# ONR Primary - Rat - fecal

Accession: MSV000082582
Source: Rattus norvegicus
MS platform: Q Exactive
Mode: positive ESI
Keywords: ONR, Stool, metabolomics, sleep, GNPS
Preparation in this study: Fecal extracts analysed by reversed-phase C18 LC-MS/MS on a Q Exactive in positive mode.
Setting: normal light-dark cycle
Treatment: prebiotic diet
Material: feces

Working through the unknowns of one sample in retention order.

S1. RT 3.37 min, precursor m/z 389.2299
134.0974 2
248.8236 1
250.1859 1
250.2117 1
277.2449 1
371.2203 9 C21H32NaO4+
389.2327 100 C21H34NaO5+ (precursor)
Call: Ion C21H34NaO5+, likely [M+Na]+ of C21H34O5; structure open.
Chance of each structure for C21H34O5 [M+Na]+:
  Arbaprostil, CCCCCC(C)(O)C=CC1C(O)CC(=O)C1CC=CCCCC(=O)O 0.30
  not listed 0.70

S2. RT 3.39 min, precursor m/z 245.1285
69.0703 13 C5H9+
85.0399 35 C3H5N2O+
97.0651 5 C6H9O+
120.0805 4 C8H10N+
121.0648 9 C8H9O+
121.0888 10 C8H11N+•
145.1014 4 C11H13+
147.0441 49 C9H7O2+
149.0601 42 C9H9O2+
161.0963 70 C11H13O+
163.1123 5 C11H15O+
171.1171 4 C13H15+
185.0968 9 C13H13O+
185.1328 4
194.1191 4
199.1115 4
227.1072 4
245.1275 100 C14H17N2O2+ (precursor)
Call: Ion C14H17N2O2+, likely [M+H]+ of C14H16N2O2; structure open.

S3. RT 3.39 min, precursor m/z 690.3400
66.0613 2
70.0656 25 C4H8N+
86.0967 5 C5H12N+
116.0705 8 C5H10NO2+
124.0485 2
163.1622 2
180.1020 14 C10H14NO2+
213.1237 100 C10H17N2O3+
245.0954 4
307.0886 2
314.0124 2
383.1307 3
Call: Ion C30H52N5O11S+, likely [M+H]+ of C30H51N5O11S; structure open. This scan alone may not settle the call.
Chance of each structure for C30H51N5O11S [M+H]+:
  CSCCC(NCC(=O)C(O)C(O)C(O)CO)C(=O)NC(C)C(=O)NC(CC(C)C)C(=O)N1CCCC1C(=O)N1CCCC1C(=O)O (in silico) 0.16
  not listed 0.84

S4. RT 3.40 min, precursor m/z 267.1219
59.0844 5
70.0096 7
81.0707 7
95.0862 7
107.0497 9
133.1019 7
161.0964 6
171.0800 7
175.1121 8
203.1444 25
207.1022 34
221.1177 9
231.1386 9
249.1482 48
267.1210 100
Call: Mass differences fit CH2O2 to 221.1177, C2H4O2 to 207.1022. By mass alone: 133.1019 C10H13+, 107.0497 C7H7O+, 95.0862 C7H11+, 81.0707 C6H9+.

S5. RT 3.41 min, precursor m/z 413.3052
67.0550 15 C5H7+
81.0706 25 C6H9+
93.0705 16 C7H9+
107.0862 18 C8H11+
109.1015 28 C8H13+
133.1019 13 C10H13+
141.0917 16 C8H13O2+
157.1020 16 C12H13+
182.1175 42
199.1489 14 C15H19+
211.1488 16 C16H19+
251.1802 25 C19H23+
269.1917 18 C19H25O+
307.2018 35
377.2852 47 C27H37O+
395.2953 81 C27H39O2+
396.3015 14
413.3058 100 C27H41O3+ (precursor)
Call: Ion C27H41O3+, likely [M+H-2H2O]+ of C27H44O5; structure open. Likely class: Steroids and steroid derivatives.

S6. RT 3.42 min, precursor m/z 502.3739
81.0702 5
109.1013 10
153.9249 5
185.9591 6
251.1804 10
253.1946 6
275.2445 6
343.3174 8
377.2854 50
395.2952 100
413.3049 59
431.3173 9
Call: Ion C27H52NO7+, likely [M+NH4]+ of C27H48O7; structure open. Some main peaks are unassigned, so the spectrum may be mixed.

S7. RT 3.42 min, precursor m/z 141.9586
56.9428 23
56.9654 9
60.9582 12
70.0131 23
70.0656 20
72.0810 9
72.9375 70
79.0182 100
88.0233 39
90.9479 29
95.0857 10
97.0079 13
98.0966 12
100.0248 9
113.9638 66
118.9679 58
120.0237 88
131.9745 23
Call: Reads as inorganic or metal-containing ion. This scan alone may not settle the call.

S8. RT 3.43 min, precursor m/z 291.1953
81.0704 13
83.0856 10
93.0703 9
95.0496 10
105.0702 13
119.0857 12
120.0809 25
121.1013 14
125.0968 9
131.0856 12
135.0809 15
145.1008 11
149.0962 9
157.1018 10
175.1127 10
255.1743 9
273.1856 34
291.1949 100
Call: Mass differences fit H2O to 273.1856, 2 H2O to 255.1743. By mass alone: 157.1018 C12H13+, 145.1008 C11H13+, 135.0809 C9H11O+, 131.0856 C10H11+, 125.0968 C8H13O+, 121.1013 C9H13+, 119.0857 C9H11+, 105.0702 C8H9+, 95.0496 C6H7O+, 93.0703 C7H9+, 83.0856 C6H11+, 81.0704 C6H9+.

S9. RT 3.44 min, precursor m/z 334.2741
55.0548 1
58.0657 12 C3H8N+
61.0331 1
81.9250 1
83.0495 1
83.0856 2
91.0544 38 C7H7+
93.0700 2 C7H9+
107.0854 1
122.0791 1
126.0921 2 C7H12NO+
166.0870 1
210.1128 39
226.2169 10 C14H28NO+
242.2122 18 C14H28NO2+
316.1960 2
334.2744 100 C21H36NO2+ (precursor)
Call: Ion C21H36NO2+, likely [M]+ of C21H36NO2; structure open.
Chance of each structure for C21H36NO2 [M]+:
  C[N+](C)(CCCCCCCCCCCC(=O)O)Cc1ccccc1 (in silico) 0.22
  not listed 0.78

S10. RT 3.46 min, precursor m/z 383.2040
64.0173 3
121.1013 2 C9H13+
164.0707 6
182.0814 9
197.0786 4 C8H14NaO4+
226.0452 33
267.9785 3
365.1945 4 C18H30NaO6+
383.2046 100 C18H32NaO7+ (precursor)
Call: Ion formula probably C18H32NaO7+. This scan alone may not settle the call.

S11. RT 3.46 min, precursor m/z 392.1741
58.0658 21 C3H8N+
70.0657 19 C4H8N+
86.0970 72 C5H12N+
91.0544 100 C7H7+
119.0864 19 C9H11+
120.0813 19 C8H10N+
171.1183 16
227.1781 21
247.1692 81 C16H23O2+
251.1815 57
286.2185 16
300.2181 21 C16H30NO4+
310.2173 47
328.2297 18
356.2232 19
357.1391 49 C17H25O6S+
373.2012 68
374.2004 17
Call: Ion formula probably C17H30NO7S+. This ion alone may not settle the call.

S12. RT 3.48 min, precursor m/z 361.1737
96.0422 1
105.0702 1
136.0470 1
148.0732 8 C7H11NNaO+
204.0632 53 C9H11NNaO3+
234.1105 2 C11H17NNaO3+
299.8043 2
301.1730 2
361.1732 100 C17H26N2NaO5+ (precursor)
Call: Ion formula probably C17H26N2NaO5+. This scan alone may not settle the call.

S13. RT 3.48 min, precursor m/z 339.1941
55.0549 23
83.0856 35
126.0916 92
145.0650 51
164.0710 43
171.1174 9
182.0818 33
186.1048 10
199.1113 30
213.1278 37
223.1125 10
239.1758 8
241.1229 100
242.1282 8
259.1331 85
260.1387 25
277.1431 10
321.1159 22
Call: By mass alone: 171.1174 C13H15+, 126.0916 C7H12NO+, 83.0856 C6H11+, 55.0549 C4H7+.

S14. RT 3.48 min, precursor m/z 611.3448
55.0547 4 C4H7+
71.9341 3
98.0602 7 C5H8NO+
124.0761 6 C7H10NO+
126.0922 6 C7H12NO+
142.0863 9 C7H12NO2+
166.0864 20 C9H12NO2+
177.0484 5
180.1030 16 C10H14NO2+
189.1982 5
319.1679 4
345.1808 100 C19H25N2O4+
346.1831 15
470.2635 36 C26H36N3O5+
486.2607 21 C26H36N3O6+
534.0051 5
611.3445 41 C33H47N4O7+ (precursor)
Call: Ion C33H47N4O7+, likely [M+H]+ of C33H46N4O7; structure open. Likely class: Tetrapyrroles and derivatives.
Chance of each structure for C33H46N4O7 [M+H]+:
  CCC1C(C=C2NC(Cc3[nH]c(CC4NC(=O)C(C(C)O)=C4C)c(C)c3CCC(=O)O)=C(CCC(=O)O)C2C)NC(=O)C1C 0.09
  CCC1C(CC2=NC(Cc3[nH]c(CC4NC(=O)C(CCO)=C4C)c(C)c3CCC(=O)O)C(CCC(=O)O)=C2C)NC(=O)C1C (in silico) 0.07
  CCC1=C(C)C(Cc2[nH]c(Cc3[nH]c(CC4NC(=O)C(C)C4CCO)c(C)c3CCC(=O)O)c(CCC(=O)O)c2C)NC1=O (in silico) 0.04
  not listed 0.80

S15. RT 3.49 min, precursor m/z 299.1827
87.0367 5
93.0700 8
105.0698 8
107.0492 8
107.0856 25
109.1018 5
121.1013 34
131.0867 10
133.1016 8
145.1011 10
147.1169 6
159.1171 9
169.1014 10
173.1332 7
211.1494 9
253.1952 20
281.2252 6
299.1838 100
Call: Candidate ion formulas, none certain: C20H27S+ (72% of fragment height). If C20H27S+: peaks explained: 253.1952 C19H25+, 211.1494 C16H19+, 173.1332 C13H17+, 169.1014 C13H13+, 159.1171 C12H15+, 147.1169 C11H15+, 145.1011 C11H13+, 133.1016 C10H13+, 131.0867 C10H11+, 121.1013 C9H13+, 109.1018 C8H13+, 107.0856 C8H11+, 105.0698 C8H9+, 93.0700 C7H9+.

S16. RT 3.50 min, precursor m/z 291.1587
81.0702 20 C6H9+
93.0701 8 C7H9+
95.0855 9 C7H11+
105.0698 8 C8H9+
107.0858 9 C8H11+
109.0650 8 C7H9O+
135.0811 13 C9H11O+
147.1167 8 C11H15+
149.0969 16 C10H13O+
157.1018 8 C12H13+
163.0757 8 C10H11O2+
166.0866 52
175.1121 59 C12H15O+
185.1328 9 C14H17+
227.1429 45 C16H19O+
245.1532 32 C16H21O2+
273.1855 32
291.1593 100 C17H23O4+ (precursor)
Call: Ion formula probably C17H23O4+.

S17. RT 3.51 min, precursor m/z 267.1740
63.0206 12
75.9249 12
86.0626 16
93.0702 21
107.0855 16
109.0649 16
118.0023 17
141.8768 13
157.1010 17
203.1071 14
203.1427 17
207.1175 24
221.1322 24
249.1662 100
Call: Mass differences fit C2H6O to 221.1322. By mass alone: 157.1010 C12H13+, 109.0649 C7H9O+, 107.0855 C8H11+, 93.0702 C7H9+.

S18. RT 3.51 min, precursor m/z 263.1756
55.0548 8 C4H7+
83.0859 17 C6H11+
93.0702 3
96.0809 100 C6H10N+
105.0701 2
107.0860 2
119.0858 2
121.1009 2
126.0915 27 C7H12NO+
138.0915 88 C8H12NO+
139.0949 3
201.1265 2
203.1062 14 C13H15O2+
217.1242 2
221.1653 22 C13H21N2O+
245.1183 3
245.1550 4
263.1769 29 C15H23N2O2+ (precursor)
Call: Ion formula probably C15H23N2O2+.

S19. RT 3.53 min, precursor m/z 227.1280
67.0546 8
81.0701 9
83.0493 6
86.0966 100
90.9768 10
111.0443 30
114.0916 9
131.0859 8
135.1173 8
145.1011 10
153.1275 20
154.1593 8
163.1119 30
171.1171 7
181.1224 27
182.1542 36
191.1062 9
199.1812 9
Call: Mass differences fit CH2O2 to 181.1224, CH2O2 + H2O to 163.1119, C2H2O3 to 153.1275. By mass alone: 135.1173 C10H15+, 111.0443 C6H7O2+, 86.0966 C5H12N+, 83.0493 C5H7O+, 81.0701 C6H9+, 67.0546 C5H7+.

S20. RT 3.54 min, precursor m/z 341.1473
55.0550 5 C4H7+
62.0339 6
74.9923 6
83.0858 24 C6H11+
95.0855 7 C7H11+
107.0862 7 C8H11+
126.0914 53 C7H12NO+
217.0719 39 C10H12NNaO3+•
341.1484 100 C17H22N2NaO4+ (precursor)
Call: Ion formula probably C17H22N2NaO4+. This scan alone may not settle the call.

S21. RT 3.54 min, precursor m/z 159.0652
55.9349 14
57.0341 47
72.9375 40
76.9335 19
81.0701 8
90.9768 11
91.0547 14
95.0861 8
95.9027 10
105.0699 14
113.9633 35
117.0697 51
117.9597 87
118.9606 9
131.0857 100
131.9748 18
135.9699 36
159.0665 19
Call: Ion formula probably C7H11O4+. This scan alone may not settle the call.

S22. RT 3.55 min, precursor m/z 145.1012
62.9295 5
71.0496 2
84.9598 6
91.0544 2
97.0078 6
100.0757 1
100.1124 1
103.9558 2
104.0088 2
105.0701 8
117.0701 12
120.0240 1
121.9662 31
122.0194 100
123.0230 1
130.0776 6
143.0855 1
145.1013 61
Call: Ion formula C11H13+; adduct and structure open. This scan alone may not settle the call. Some main peaks are unassigned, so the spectrum may be mixed.

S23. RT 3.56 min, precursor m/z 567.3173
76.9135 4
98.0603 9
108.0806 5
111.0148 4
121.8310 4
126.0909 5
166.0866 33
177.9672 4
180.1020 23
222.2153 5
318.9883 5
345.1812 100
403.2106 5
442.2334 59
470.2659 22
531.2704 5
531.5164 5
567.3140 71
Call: Candidate ion formulas, none certain: C33H48N2O2PS+ (79% of fragment height). If right, neutral C33H47N2O2PS, [M+H]+. By mass alone: 108.0806 C7H10N+, 98.0603 C5H8NO+.

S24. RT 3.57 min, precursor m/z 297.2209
67.0545 7 C5H7+
81.0701 13 C6H9+
95.0857 17 C7H11+
107.0491 34 C7H7O+
121.1016 7 C9H13+
131.0857 8 C10H11+
133.1010 8 C10H13+
145.1014 17 C11H13+
157.1015 8 C12H13+
171.1166 13 C13H15+
197.1327 7 C15H17+
204.9336 8
232.9281 42
250.9392 26
251.1065 19
251.1800 15 C19H23+
279.2097 24 C21H27+
297.2200 100 C21H29O+ (precursor)
Call: Ion formula C21H29O+; adduct and structure open. This scan alone may not settle the call.

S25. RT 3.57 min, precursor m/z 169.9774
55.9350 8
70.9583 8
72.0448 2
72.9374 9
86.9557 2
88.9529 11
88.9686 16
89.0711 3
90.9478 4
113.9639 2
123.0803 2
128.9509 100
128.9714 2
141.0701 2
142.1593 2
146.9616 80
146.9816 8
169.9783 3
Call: Reads as inorganic or metal-containing ion.
